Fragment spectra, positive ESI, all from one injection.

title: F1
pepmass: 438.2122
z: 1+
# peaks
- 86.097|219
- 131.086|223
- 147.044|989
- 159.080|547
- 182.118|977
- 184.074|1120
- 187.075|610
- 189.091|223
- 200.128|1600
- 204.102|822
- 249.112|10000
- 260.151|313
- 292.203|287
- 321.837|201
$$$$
[M+NH4]+ of C22H28O8, probably Lyoniresinol, COc1cc(C2c3c(cc(OC)c(O)c3OC)CC(CO)C2CO)cc(OC)c1O. (p = 0.79). Retention time: 174 s.
Peaks: 249.112 C14H17O4+; 204.102 C12H14NO2+; 200.128 C10H18NO3+; 187.075 C12H11O2+; 184.074 C9H12O4+•; 182.118 C10H16NO2+; 159.080 C11H11O+; 147.044 C9H7O2+
Structure candidates for C22H28O8 [M+NH4]+, most likely first: Lyoniresinol, COc1cc(C2c3c(cc(OC)c(O)c3OC)CC(CO)C2CO)cc(OC)c1O 0.79; COc1cc(C2c3c(cc(OC)c(OC)c3O)CC(CO)C2CO)cc(OC)c1O 0.06; COc1cc(C2c3c(cc(OC)c(O)c3OC)CC(CO)C2CO)cc(CO)c1O 0.03; something else 0.12

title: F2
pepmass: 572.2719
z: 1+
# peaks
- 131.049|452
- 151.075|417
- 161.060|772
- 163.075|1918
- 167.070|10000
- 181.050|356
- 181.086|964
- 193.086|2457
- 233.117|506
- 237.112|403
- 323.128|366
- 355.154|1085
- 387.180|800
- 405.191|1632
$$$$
Tentatively Ssioriside, COc1cc(CC(CO)C(COC2OCC(O)C(O)C2O)Cc2cc(OC)c(O)c(OC)c2)cc(OC)c1O or a related isomer (C27H38O12, [M+NH4]+). Class: Lignan glycosides. (p = 0.69). Retention time: 180 s.
Peaks: 405.191 C22H29O7+; 237.112 C13H17O4+; 233.117 C14H17O3+; 193.086 C11H13O3+; 181.086 C10H13O3+; 167.070 C9H11O3+; 163.075 C10H11O2+; 161.060 C10H9O2+; 151.075 C9H11O2+; 131.049 C9H7O+
Structure candidates for C27H38O12 [M+NH4]+, most likely first: Ssioriside, COc1cc(CC(CO)C(COC2OCC(O)C(O)C2O)Cc2cc(OC)c(O)c(OC)c2)cc(OC)c1O 0.69; something else 0.31

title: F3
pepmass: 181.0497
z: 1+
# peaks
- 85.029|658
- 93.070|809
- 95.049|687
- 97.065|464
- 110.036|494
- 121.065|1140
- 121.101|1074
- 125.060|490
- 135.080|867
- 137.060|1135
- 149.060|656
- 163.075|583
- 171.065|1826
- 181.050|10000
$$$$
The ion is C9H9O4+. (p = 1.00). Retention time: 170 s.
Peaks: 181.050 C9H9O4+ (precursor); 137.060 C8H9O2+ (CO2 lost); 125.060 C7H9O2+ (C2O2 lost); 110.036 C6H6O2+•; 97.065 C6H9O+ (C3O3 lost); 95.049 C6H7O+ (C3H2O3 lost); 93.070 C7H9+ (C2O4 lost); 85.029 C4H5O2+ (C5H4O2 lost)

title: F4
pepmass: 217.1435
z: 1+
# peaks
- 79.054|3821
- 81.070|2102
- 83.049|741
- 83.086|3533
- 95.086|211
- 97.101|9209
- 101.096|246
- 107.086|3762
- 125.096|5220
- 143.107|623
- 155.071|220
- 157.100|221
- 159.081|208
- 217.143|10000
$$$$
Tentatively the lipid MG 8:0;O (C11H22O5, [M+H-H2O]+). (p = 0.71). Retention time: 160 s.
Peaks: 217.143 C11H21O4+ (precursor); 143.107 C8H15O2+ (C3H6O2 lost); 125.096 C8H13O+ (C3H8O3 lost); 107.086 C8H11+; 97.101 C7H13+; 83.086 C6H11+; 83.049 C5H7O+; 81.070 C6H9+; 79.054 C6H7+

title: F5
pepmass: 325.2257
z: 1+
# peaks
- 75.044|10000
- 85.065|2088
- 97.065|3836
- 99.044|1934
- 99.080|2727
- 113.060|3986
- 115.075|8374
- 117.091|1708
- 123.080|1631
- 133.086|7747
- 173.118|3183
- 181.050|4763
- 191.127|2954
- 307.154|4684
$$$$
Small ions: 133.086 C6H13O3+, 123.080 C8H11O+, 117.091 C6H13O2+, 115.075 C6H11O2+, 113.060 C6H9O2+, 99.080 C6H11O+, 99.044 C5H7O2+, 97.065 C6H9O+, 85.065 C5H9O+, 75.044 C3H7O2+. Possible markers: 133.086 (polyethylene glycol unit). Retention time: 168 s.

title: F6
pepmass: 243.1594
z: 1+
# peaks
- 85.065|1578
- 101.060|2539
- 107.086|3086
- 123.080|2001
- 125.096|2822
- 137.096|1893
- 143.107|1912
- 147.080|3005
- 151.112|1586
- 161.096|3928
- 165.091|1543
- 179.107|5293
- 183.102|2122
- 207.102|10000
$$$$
Likely formula C13H22O4 ([M+H]+, ion C13H23O4+). (p = 0.89). Retention time: 171 s.
Peaks: 183.102 C10H15O3+ (C3H8O lost); 179.107 C11H15O2+ (C2H8O2 lost); 165.091 C10H13O2+ (C3H10O2 lost); 161.096 C11H13O+ (C2H10O3 lost); 151.112 C10H15O+ (C3H8O3 lost); 147.080 C10H11O+ (C3H12O3 lost); 143.107 C8H15O2+; 137.096 C9H13O+; 125.096 C8H13O+; 123.080 C8H11O+; 107.086 C8H11+; 101.060 C5H9O2+; 85.065 C5H9O+

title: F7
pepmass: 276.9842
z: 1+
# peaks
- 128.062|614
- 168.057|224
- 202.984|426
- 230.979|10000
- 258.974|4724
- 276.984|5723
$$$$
Reads as inorganic or metal-containing ion. (p = 0.80). Retention time: 180 s.

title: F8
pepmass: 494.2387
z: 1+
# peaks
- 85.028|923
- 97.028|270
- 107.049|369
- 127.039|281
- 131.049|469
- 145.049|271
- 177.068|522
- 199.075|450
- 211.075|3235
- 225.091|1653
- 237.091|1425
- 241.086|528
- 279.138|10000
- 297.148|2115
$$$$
Likely formula C25H32O9 ([M+NH4]+, ion C25H36NO9+). Some main peaks are unassigned, so the spectrum may be mixed. Retention time: 164 s.

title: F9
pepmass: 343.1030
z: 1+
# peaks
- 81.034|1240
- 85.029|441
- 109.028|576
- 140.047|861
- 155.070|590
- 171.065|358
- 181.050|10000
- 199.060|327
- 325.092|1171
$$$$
Tentatively COc1cc(C(=O)OCC2OC(O)C(O)C(O)C2O)cc(OC)c1O or a related isomer (C15H20O10, [M+H-H2O]+). Class: Tannins. (p = 0.59). Retention time: 172 s.
Peaks: 325.092 C15H17O8+ (H2O lost); 181.050 C9H9O4+; 155.070 C8H11O3+; 109.028 C6H5O2+; 85.029 C4H5O2+; 81.034 C5H5O+
Structure candidates for C15H20O10 [M+H-H2O]+, most likely first: COc1cc(C(=O)OCC2OC(O)C(O)C(O)C2O)cc(OC)c1O 0.59; Benzoic acid + 1O, 2MeO, O-Hex, COc1cc(C(=O)OC2OC(CO)C(O)C(O)C2O)cc(OC)c1O 0.05; something else 0.36

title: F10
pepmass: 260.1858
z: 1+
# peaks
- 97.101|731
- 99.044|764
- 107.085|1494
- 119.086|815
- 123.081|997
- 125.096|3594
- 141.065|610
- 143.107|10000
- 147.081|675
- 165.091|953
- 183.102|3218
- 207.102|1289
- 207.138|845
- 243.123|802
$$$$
Likely formula C13H22O4 ([M+NH4]+, ion C13H26NO4+). (p = 0.88). Retention time: 171 s.
Peaks: 207.138 C13H19O2+ (2 H2O + NH3 lost); 183.102 C10H15O3+ (C3H11NO lost); 165.091 C10H13O2+ (C3H13NO2 lost); 147.081 C10H11O+; 143.107 C8H15O2+; 125.096 C8H13O+; 123.081 C8H11O+; 119.086 C9H11+; 107.085 C8H11+; 99.044 C5H7O2+; 97.101 C7H13+

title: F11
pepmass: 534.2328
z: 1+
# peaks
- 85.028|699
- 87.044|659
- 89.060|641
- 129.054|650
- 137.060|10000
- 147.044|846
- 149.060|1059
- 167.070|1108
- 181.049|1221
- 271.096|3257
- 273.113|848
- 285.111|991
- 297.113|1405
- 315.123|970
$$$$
Likely formula C27H32O10 ([M+NH4]+, ion C27H36NO10+). (p = 0.86). Retention time: 159 s.
Peaks: 315.123 C18H19O5+; 297.113 C18H17O4+; 285.111 C17H17O4+; 273.113 C16H17O4+; 271.096 C16H15O4+; 181.049 C9H9O4+; 167.070 C9H11O3+; 149.060 C9H9O2+; 147.044 C9H7O2+; 137.060 C8H9O2+; 129.054 C6H9O3+; 89.060 C4H9O2+; 87.044 C4H7O2+; 85.028 C4H5O2+
Structure candidates for C27H32O10 [M+NH4]+, most likely first: COc1cc(C(O)C(CO)Oc2ccc(C(O)C(CO)c3ccc(O)c(OC)c3)cc2OC)ccc1O 0.32; COc1cc(C(O)C(CO)Oc2ccc(C(O)C(CO)Oc3ccccc3OC)cc2OC)ccc1O 0.06; something else 0.62

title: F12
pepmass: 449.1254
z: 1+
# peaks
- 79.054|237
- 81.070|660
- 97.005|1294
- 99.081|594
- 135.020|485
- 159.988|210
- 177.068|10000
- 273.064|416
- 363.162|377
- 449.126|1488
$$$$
[M+H]+ of C15H31O9P3; best candidate, uncertain: CCC1(COP(C)(=O)OCC2(CC)COP(C)(=O)OC2)COP(C)(=O)OC1. Class: Organic phosphonic acids and derivatives. (p = 0.67). Retention time: 166 s.
Peaks: 449.126 C15H32O9P3+ (precursor); 273.064 C8H19O6P2+; 177.068 C7H14O3P+; 135.020 C4H8O3P+; 99.081 C6H11O+; 97.005 CH6O3P+; 81.070 C6H9+
Structure candidates for C15H31O9P3 [M+H]+, most likely first: CCC1(COP(C)(=O)OCC2(CC)COP(C)(=O)OC2)COP(C)(=O)OC1 0.67; something else 0.33

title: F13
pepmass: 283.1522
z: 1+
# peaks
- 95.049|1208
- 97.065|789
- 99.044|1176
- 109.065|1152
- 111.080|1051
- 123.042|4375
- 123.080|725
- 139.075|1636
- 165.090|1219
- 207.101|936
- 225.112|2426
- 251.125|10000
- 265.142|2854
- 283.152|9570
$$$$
Mass differences fit H2O to 265.142, CH4O to 251.125. Small ions: 123.080 C8H11O+, 111.080 C7H11O+, 109.065 C7H9O+, 99.044 C5H7O2+, 97.065 C6H9O+, 95.049 C6H7O+. Retention time: 167 s.

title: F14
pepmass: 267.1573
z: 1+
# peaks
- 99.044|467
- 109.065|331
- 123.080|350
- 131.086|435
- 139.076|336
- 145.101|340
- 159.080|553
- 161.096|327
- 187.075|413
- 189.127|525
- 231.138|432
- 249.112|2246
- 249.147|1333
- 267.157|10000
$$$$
Ion formula probably C13H24NaO4+. A better scan would help confirm this. (p = 0.86). Retention time: 161 s.
Peaks: 267.157 C13H24NaO4+ (precursor); 249.147 C13H22NaO3+ (H2O lost); 189.127 C13H17O+ (H7NaO3 lost); 161.096 C11H13O+; 145.101 C11H13+; 139.076 C8H11O2+; 131.086 C10H11+; 123.080 C8H11O+; 109.065 C7H9O+; 99.044 C5H7O2+
Structure candidates for C13H24O4 [M+Na]+, most likely first: 6-(1-hydroxybutyl)-2,2,6-trimethyloxane-3-carboxylic acid, CCCC(O)C1(C)CCC(C(=O)O)C(C)(C)O1 0.23; CC(C)C(O)C1(C)CCC(C(=O)O)C(C)(C)O1 0.08; COC(=O)C1CCC(C)(C(C)(C)O)OC1(C)C 0.03; something else 0.66

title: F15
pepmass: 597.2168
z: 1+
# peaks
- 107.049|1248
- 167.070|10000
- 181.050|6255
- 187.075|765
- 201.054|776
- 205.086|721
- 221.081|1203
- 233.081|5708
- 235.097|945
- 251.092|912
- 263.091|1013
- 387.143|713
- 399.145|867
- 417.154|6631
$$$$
Tentatively COc1cc(C(=O)C2COC(c3cc(OC)c(OC4OC(CO)C(O)C(O)C4O)c(OC)c3)C2CO)cc(OC)c1O or a related isomer (C28H36O14, [M+H]+). Class: Lignan glycosides. (p = 0.51). Retention time: 179 s.
Peaks: 417.154 C22H25O8+; 399.145 C22H23O7+; 387.143 C21H23O7+; 263.091 C14H15O5+; 251.092 C13H15O5+; 235.097 C13H15O4+; 233.081 C13H13O4+; 221.081 C12H13O4+; 205.086 C12H13O3+; 201.054 C12H9O3+; 187.075 C12H11O2+; 181.050 C9H9O4+; 167.070 C9H11O3+; 107.049 C7H7O+

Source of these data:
Source given for the study: Homo sapiens
Instrument: Q Exactive
Setting: house
Material: surface swab
Extract: ethanol
Study: Homechem LCMS data
Repository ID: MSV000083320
